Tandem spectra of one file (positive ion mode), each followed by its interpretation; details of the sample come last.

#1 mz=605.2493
81.0332  83 [C5H5O+]; 98.0597  13 [C5H8NO+]; 110.0236  6 [C5H4NO2+]; 132.0438  4 [C8H6NO+]; 150.0548  46 [C8H8NO2+]; 178.0500  100 [C9H8NO3+]; 191.0708  17 [C11H11O3+]; 221.0805  12 [C12H13O4+]; 321.1127  7; 324.1362  4; 337.1071  8 [C20H17O5+]; 350.1129  4; 351.1240  11 [C24H17NO2+•]; 352.1313  43 [C24H18NO2+]; 355.1558  5; 365.1395  38 [C25H19NO2+•]; 368.1248  9; 369.1345  9; 380.1263  22 [C25H18NO3+]; 383.1502  50 [C25H21NO3+•]; 396.1246  6; 411.1460  26 [C26H21NO4+•]
Call: Tentatively COc1ccc(C2C(C(=O)N3CCC=CC3=O)C(C(=O)N3CCC=CC3=O)C2c2cc(OC)c(OC)c(OC)c2)cc1OC or a related isomer (C33H36N2O9, [M+H]+). (p = 0.50). Elutes at 9.3 min.
Possible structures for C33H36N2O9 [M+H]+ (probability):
  COc1ccc(C2C(C(=O)N3CCC=CC3=O)C(C(=O)N3CCC=CC3=O)C2c2cc(OC)c(OC)c(OC)c2)cc1OC, p=17%
  COc1ccc(C2C(C(=O)N3CCC=CC3=O)C(c3cc(OC)c(OC)c(OC)c3)C2C(=O)N2CCC=CC2=O)cc1OC, p=8%
  not listed, p=75%

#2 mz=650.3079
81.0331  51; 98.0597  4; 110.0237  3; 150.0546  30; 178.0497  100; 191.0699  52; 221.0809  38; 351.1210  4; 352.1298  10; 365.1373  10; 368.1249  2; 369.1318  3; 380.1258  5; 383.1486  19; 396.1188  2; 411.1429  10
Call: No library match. Tentative formulas, best first: C35H44N3O9+ (score 0.16, explains 96%). Fragments with one fitting formula: 81.0331 C5H5O+. Elutes at 9.3 min.

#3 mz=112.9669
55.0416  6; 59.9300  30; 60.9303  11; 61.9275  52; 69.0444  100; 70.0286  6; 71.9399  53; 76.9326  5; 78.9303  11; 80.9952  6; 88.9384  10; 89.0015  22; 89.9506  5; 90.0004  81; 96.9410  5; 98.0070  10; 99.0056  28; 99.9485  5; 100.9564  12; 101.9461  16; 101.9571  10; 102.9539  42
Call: Reads as inorganic or metal-containing ion. (p = 0.80). Elutes at 9.4 min.

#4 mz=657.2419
200.0315  2; 253.0945  3; 269.0894  25 [C13H14N2NaO3+]; 297.0843  100 [C14H14N2NaO4+]; 340.1147  29 [C17H19NNaO5+]; 352.1140  2; 463.1352  3; 532.1922  5 [C28H31NNaO8+]; 560.1867  5 [C29H31NNaO9+ loss of C5H7NO]; 657.2379  5 [C34H38N2NaO10+ (precursor)]
Call: Tentative composition C34H38N2NaO10+. (p = 0.69). Elutes at 9.4 min.
Possible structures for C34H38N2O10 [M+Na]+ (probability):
  Piplartine-dimer A, COc1cc(C2C(C(=O)N3CCC=CC3=O)C(c3cc(OC)c(OC)c(OC)c3)C2C(=O)N2CCC=CC2=O)cc(OC)c1OC, p=30%
  COc1cc(C2C(C(=O)N3CCC=CC3=O)C(C(=O)N3CCC=CC3=O)C2c2cc(OC)c(OC)c(OC)c2)cc(OC)c1OC, p=20%
  not listed, p=50%

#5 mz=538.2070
81.0334  37 [C5H5O+]; 98.0599  14 [C5H8NO+]; 150.0550  13 [C8H8NO2+]; 178.0500  23 [C9H8NO3+]; 181.0862  35 [C10H13O3+]; 195.0651  23 [C10H11O4+]; 221.0811  100 [C12H13O4+]; 300.1229  13 [C17H18NO4+]; 351.1230  24 [C21H19O5+]; 354.1460  16 [C21H22O5+•]; 366.1081  12 [C21H18O6+•]; 367.1174  49 [C21H19O6+]; 381.1336  30 [C22H21O6+]; 382.1412  85 [C22H22O6+•]; 383.1121  12 [C21H19O7+]; 395.1493  49 [C23H23O6+]; 398.1358  12 [C22H22O7+•]; 399.1445  14 [C25H21NO4+•]; 410.1362  28 [C26H20NO4+]; 411.1076  16 [C22H19O8+]; 413.1593  51 [C23H25O7+]; 441.1532  21 [C24H25O8+ loss of C5H7NO]
Call: Likely formula C29H31NO9 ([M+H]+, ion C29H32NO9+). (p = 0.78). Elutes at 9.4 min.

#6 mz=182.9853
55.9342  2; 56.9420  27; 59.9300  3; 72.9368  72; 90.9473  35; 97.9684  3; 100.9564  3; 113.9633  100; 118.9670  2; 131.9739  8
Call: Reads as inorganic or metal-containing ion. (p = 0.80). Elutes at 9.5 min.

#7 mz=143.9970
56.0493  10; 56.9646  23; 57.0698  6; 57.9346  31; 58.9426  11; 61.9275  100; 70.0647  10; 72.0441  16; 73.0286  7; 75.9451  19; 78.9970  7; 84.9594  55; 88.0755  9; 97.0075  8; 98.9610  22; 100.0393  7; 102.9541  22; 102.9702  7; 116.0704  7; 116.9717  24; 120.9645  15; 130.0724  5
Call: Reads as inorganic or metal-containing ion. (p = 0.80). Elutes at 9.6 min.

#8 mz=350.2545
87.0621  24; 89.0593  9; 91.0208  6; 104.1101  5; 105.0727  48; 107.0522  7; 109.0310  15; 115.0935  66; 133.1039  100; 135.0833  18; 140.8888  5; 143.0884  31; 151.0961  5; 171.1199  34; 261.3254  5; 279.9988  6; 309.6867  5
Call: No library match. No formula scored well. Fragments with one fitting formula: 151.0961 C6H15O4+, 89.0593 C4H9O2+. Elutes at 9.6 min.

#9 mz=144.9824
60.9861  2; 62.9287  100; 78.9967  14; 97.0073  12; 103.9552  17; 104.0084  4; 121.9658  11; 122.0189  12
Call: Reads as inorganic or metal-containing ion. (p = 0.80). Elutes at 9.8 min.

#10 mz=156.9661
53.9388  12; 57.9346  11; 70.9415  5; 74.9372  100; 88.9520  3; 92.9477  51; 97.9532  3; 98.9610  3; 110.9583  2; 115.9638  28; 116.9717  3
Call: Reads as inorganic or metal-containing ion. (p = 0.80). Elutes at 9.8 min.

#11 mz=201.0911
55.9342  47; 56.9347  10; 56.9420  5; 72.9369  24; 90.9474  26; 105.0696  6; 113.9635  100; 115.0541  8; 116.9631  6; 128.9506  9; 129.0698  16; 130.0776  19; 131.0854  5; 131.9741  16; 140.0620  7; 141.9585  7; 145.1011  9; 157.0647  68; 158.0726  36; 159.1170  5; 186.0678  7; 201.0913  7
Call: Ion formula C13H13O2+; adduct and structure open. Possibly formed in the source. Some main peaks are unassigned, so the spectrum may be mixed. Elutes at 9.9 min.

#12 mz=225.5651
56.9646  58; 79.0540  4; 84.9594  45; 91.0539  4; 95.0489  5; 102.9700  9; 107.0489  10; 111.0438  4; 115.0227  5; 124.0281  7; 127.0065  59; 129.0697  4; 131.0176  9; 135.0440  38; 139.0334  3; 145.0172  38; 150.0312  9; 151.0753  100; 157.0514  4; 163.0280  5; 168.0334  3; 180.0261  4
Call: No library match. No formula scored well. Elutes at 9.9 min.

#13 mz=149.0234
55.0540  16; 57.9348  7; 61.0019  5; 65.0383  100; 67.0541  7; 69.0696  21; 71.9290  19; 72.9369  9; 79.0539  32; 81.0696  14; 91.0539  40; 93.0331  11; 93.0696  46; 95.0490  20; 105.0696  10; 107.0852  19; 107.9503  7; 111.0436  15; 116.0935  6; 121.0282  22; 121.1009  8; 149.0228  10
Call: Tentative composition C8H5O3+. Some main peaks are unassigned, so the spectrum may be mixed. Elutes at 9.9 min.

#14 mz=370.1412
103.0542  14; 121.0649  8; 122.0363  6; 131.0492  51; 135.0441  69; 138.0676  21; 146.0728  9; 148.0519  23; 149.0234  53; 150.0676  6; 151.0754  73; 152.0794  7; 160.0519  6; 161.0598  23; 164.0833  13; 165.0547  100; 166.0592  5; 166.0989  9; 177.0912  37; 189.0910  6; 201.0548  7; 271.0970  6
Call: Likely calcium adduct ion: CaC15H26N2O6+. (p = 0.59). Elutes at 9.9 min.

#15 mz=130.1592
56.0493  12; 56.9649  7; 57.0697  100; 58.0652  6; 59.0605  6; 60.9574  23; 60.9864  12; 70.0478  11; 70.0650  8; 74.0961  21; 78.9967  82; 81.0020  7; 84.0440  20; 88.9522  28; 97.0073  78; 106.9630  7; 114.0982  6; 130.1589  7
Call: Tentative composition C8H20N+. Some main peaks are unassigned, so the spectrum may be mixed. Elutes at 10.0 min.

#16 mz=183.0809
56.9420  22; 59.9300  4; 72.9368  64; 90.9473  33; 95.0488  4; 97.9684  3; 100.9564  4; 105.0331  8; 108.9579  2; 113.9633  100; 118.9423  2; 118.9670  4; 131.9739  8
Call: Reads as inorganic or metal-containing ion. (p = 0.80). Elutes at 10.0 min.

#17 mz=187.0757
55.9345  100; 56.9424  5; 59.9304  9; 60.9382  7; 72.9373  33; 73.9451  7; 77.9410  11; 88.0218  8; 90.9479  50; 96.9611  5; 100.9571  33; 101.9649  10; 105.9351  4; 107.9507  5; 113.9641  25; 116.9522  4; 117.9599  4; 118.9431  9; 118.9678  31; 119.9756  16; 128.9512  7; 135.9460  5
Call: Reads as inorganic or metal-containing ion. (p = 0.80). Elutes at 10.1 min.

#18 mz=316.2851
67.0539  49 [C5H7+]; 69.0696  64 [C5H9+]; 71.0852  43 [C5H11+]; 79.0539  15 [C6H7+]; 81.0695  100 [C6H9+]; 83.0852  44 [C6H11+]; 85.1009  14 [C6H13+]; 91.0542  12 [C7H7+]; 93.0695  18 [C7H9+]; 95.0852  89 [C7H11+]; 97.0645  7 [C6H9O+]; 97.1009  30 [C7H13+]; 105.0693  10 [C8H9+]; 107.0852  16 [C8H11+]; 109.1008  45 [C8H13+]; 119.0854  20 [C9H11+]; 121.1009  13 [C9H13+]; 123.1165  22 [C9H15+]; 133.1008  21 [C10H13+]; 135.1169  8 [C10H15+]; 137.1323  8 [C10H17+]; 147.1167  15 [C11H15+]
Call: Likely formula C18H34O3 ([M+NH4]+, ion C18H38NO3+). (p = 0.77). Elutes at 10.1 min.
Possible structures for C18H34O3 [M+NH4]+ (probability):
  FA 18:1+1O, CCCCCCCCC1OC1CCCCCCCC(=O)O, p=30%
  10-Oxooctadecanoic acid, CCCCCCCCC(=O)CCCCCCCCC(=O)O, p=9%
  not listed, p=61%

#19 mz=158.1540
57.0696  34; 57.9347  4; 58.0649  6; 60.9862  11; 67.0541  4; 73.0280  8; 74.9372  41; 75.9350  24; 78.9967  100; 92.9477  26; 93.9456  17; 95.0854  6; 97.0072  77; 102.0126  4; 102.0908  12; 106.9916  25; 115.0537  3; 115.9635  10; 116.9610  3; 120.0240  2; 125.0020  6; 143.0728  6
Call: Tentative composition C9H20NO+. Some main peaks are unassigned, so the spectrum may be mixed. Elutes at 10.1 min.

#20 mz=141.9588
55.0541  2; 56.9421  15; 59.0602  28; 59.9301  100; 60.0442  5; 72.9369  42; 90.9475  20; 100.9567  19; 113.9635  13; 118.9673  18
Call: Reads as inorganic or metal-containing ion. (p = 0.80). Elutes at 10.2 min.

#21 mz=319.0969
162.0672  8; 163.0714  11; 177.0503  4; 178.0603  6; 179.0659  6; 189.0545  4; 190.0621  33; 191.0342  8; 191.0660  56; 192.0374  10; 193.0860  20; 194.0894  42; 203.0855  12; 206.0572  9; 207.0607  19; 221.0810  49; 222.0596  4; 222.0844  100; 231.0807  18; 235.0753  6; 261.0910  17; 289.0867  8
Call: Tentative composition C20H15O4+. Some main peaks are unassigned, so the spectrum may be mixed. Elutes at 10.2 min.

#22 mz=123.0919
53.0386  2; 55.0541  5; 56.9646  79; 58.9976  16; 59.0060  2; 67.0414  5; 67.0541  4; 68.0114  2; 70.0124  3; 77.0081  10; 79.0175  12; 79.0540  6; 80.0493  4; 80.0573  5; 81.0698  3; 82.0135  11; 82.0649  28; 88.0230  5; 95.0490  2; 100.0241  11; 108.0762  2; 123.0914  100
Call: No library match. No formula scored well. Fragments with one fitting formula: 82.0649 C5H8N+, 80.0493 C5H6N+, 79.0540 C6H7+, 55.0541 C4H7+. Elutes at 10.2 min.

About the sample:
Organism or sample type: Piper fimbriulatum
Preparation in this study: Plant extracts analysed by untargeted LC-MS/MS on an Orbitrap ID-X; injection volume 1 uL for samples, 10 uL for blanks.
Sample: method: Orbitrap ID-X, LC-MS/MS
Title: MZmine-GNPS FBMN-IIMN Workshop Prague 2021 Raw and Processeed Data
